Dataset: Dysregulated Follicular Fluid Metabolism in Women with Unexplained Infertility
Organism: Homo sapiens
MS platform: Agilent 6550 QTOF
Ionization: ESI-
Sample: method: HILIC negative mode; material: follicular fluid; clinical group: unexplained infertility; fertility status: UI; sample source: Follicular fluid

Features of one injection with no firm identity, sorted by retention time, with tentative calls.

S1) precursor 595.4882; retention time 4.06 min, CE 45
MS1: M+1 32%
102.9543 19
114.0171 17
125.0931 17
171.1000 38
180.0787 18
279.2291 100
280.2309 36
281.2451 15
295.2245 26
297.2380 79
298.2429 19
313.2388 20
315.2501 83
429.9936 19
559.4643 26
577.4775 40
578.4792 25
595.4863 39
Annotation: Possibly a dimer of the ion at 297.2380. Precursor loses H2O to 577.4775, 2 H2O to 559.4643.

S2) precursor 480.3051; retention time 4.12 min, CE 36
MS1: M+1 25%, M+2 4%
108.1408 2
119.0145 3
129.0895 3
152.9915 8
168.0365 7
224.0650 7
242.2138 4
255.1879 7
255.2296 100 C16H31O2-
256.2321 24
257.2330 2
280.0030 3
315.2536 2
Annotation: C23H47NO7P-; most likely C23H48NO7P as [M-H]-. No structure assigned. Likely class: Glycerophospholipids. A better scan would help confirm this. Estimated probability 0.78.
Structure candidates for C23H48NO7P [M-H]-, most likely first: CCCCCCCCCCCCCCCC(=O)OCC(O)COP(=O)(O)OCCN(C)C (0.18) | CCCCCCCCCCCCCCCC(=O)OC(COCC)COP(=O)(O)OCCN (0.04) | none of these (0.78)

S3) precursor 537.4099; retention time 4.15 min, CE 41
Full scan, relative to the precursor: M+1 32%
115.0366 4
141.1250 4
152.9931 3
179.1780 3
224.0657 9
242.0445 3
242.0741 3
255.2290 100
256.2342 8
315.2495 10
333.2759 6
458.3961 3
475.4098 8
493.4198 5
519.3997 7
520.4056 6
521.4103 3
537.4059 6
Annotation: Unknown.

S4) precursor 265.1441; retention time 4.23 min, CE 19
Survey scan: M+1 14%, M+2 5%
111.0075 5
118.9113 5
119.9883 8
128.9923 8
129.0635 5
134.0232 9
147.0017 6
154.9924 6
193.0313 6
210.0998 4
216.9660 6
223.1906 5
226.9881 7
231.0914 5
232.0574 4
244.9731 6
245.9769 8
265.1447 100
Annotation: Low-mass fragments fit 111.0075 C5H3O3-.

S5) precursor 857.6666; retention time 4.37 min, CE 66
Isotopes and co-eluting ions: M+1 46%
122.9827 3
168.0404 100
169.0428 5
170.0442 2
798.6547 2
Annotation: Tentative composition C48H94N2O8P-.

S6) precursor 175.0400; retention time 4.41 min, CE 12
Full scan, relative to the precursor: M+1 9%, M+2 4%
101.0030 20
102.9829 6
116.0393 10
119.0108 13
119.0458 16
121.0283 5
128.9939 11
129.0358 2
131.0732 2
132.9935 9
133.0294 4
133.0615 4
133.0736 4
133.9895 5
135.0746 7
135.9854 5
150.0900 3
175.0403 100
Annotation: Likely calcium adduct ion: CaC4H11N2O3-. A better scan would help confirm this. Estimated probability 0.80.

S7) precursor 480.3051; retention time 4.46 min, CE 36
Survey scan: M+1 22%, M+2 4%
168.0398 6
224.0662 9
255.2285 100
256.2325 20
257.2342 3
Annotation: Tentative composition C23H47NO7P-. A better scan would help confirm this. Some main peaks are unassigned, so the spectrum may be mixed.

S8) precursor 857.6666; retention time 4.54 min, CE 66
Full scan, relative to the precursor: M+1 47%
110.8954 2
168.0405 100 C8H8O4-•
169.0435 3
Annotation: C48H94N2O8P-; most likely C47H93N2O6P as [M+HCOO]-. No structure assigned. Likely class: Sphingolipids. Estimated probability 0.75.

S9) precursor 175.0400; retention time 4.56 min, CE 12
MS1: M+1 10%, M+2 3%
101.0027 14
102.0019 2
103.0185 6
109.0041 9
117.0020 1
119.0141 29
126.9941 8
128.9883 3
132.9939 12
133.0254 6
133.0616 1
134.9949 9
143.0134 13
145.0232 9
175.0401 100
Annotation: Likely calcium adduct ion: CaC4H11N2O3-. Estimated probability 0.82.

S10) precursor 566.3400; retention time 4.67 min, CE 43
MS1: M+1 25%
152.9914 3
168.0376 7
224.0659 22 C11H12O5-•
242.0734 4
281.2452 63 C18H33O2-
282.2469 9
283.2606 100 C18H35O2-
284.2632 21
Annotation: Tentative composition C27H53NO9P-. The call may need more than this one scan. Estimated probability 0.55.

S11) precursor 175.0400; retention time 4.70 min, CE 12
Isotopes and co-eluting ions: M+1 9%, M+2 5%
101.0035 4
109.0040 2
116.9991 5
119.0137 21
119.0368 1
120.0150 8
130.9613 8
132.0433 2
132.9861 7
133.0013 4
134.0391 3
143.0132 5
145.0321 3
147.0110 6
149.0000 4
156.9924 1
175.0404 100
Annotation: Likely calcium adduct ion: CaC4H11N2O3-. A better scan would help confirm this. Estimated probability 0.80.

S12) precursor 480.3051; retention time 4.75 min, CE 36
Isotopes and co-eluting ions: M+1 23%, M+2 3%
152.9950 3
168.0400 3
169.0433 2
224.0650 7
255.2301 100 C16H31O2-
256.2329 13
Annotation: C23H47NO7P-; most likely C23H48NO7P as [M-H]-. No structure assigned. Likely class: Glycerophospholipids. Estimated probability 0.99.
Structure candidates for C23H48NO7P [M-H]-, most likely first: CCCCCCCCCCCCCCCC(=O)OCC(O)COP(=O)(O)OCCN(C)C (0.30) | none of these (0.70)

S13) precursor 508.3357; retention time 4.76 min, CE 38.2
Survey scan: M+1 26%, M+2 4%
123.0823 3
139.0167 2
152.9925 2
168.0401 11
224.0663 12 C7H15NO5P-
225.9873 3
227.1971 32
242.0759 4
282.2465 2
283.2165 3
283.2611 100 C18H35O2-
284.2651 21
285.2655 2
290.9764 4
342.0531 2
449.3643 2
Annotation: C25H51NO7P-; most likely C25H52NO7P as [M-H]-. No structure assigned. Likely class: Glycerophospholipids. A better scan would help confirm this. Estimated probability 0.90.
Structure candidates for C25H52NO7P [M-H]-, most likely first: CCCCCCCCCCCCCCCCCC(=O)OCC(O)COP(=O)(O)OCCN(C)C (0.43) | none of these (0.57)

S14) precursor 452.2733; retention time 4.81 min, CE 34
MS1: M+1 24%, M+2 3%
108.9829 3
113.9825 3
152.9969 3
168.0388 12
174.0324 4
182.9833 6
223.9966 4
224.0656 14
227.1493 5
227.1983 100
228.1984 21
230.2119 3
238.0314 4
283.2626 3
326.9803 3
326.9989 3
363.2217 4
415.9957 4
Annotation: The ion is C21H43NO7P-. Some main peaks are unassigned, so the spectrum may be mixed.

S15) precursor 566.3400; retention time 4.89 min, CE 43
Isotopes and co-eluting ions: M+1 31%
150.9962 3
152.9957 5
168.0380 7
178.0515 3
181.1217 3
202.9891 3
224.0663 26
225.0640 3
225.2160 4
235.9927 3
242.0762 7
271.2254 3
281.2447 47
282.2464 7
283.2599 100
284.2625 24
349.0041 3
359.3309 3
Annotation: Tentative composition C27H53NO9P-. The call may need more than this one scan. Some main peaks are unassigned, so the spectrum may be mixed.

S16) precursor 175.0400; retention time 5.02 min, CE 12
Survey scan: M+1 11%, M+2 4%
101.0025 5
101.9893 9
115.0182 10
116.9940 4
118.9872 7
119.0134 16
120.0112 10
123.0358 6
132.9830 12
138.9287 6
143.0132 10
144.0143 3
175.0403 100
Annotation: Precursor loses CH4O to 143.0132, C2H4O2 to 115.0182.

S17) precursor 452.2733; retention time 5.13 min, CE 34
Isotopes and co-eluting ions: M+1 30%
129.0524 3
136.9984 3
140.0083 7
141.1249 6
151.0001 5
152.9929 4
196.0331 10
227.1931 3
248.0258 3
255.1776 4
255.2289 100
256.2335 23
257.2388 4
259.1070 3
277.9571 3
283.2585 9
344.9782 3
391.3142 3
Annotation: The ion is C21H43NO7P-. A better scan would help confirm this.

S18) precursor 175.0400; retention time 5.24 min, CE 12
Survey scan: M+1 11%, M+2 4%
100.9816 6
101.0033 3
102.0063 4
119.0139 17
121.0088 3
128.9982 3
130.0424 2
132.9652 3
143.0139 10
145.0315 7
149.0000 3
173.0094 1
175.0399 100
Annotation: Likely calcium adduct ion: CaC4H11N2O3-. A better scan would help confirm this. Estimated probability 0.80.

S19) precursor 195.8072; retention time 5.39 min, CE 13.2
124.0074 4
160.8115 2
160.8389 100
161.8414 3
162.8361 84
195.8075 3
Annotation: Reads as inorganic or metal-containing ion. Estimated probability 0.80.

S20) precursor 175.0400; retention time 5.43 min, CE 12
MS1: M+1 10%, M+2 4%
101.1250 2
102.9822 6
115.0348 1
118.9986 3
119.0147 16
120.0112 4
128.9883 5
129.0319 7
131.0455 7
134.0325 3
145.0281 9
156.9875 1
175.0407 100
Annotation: Likely calcium adduct ion: CaC4H11N2O3-. A better scan would help confirm this. Estimated probability 0.80.

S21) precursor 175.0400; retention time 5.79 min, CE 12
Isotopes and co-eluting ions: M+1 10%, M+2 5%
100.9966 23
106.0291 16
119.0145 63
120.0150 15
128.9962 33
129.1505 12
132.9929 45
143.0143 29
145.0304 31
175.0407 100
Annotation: Precursor loses CH2O to 145.0304, CH4O to 143.0143, C3H6 to 132.9929.

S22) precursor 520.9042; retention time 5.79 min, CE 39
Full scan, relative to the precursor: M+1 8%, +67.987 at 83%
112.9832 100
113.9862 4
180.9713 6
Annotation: Reads as inorganic or metal-containing ion. Estimated probability 0.80.

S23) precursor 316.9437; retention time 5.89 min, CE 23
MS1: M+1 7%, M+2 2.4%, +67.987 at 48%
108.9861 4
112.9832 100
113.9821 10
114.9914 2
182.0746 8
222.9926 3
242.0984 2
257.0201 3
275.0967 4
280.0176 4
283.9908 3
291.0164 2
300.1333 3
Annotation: Candidate ion formulas, none certain: C10H6ClN2O4S2- (score 0.23, explains 44%).

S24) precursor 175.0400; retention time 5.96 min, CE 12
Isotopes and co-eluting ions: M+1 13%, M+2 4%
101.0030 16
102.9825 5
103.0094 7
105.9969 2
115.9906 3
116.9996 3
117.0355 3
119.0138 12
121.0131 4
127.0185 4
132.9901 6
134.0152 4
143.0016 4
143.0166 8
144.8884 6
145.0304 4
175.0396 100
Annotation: Likely calcium adduct ion: CaC4H11N2O3-. A better scan would help confirm this. Estimated probability 0.80.

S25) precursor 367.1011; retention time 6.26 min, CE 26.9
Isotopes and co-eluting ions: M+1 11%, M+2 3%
103.0181 8
113.0225 100 C5H5O3-
114.0236 19
115.0188 21
125.0196 22
127.0182 32
145.0266 14
157.0285 47
169.0252 14
187.0371 36
201.0537 10 C12H9O3-
205.0492 5 C11H9O4-
217.0427 12
218.0504 13
247.0603 17 C13H11O5-
277.0639 11
307.0801 14 C15H15O7-
367.1015 19 precursor
Annotation: Tentative composition C17H19O9-. A better scan would help confirm this. Estimated probability 0.72.
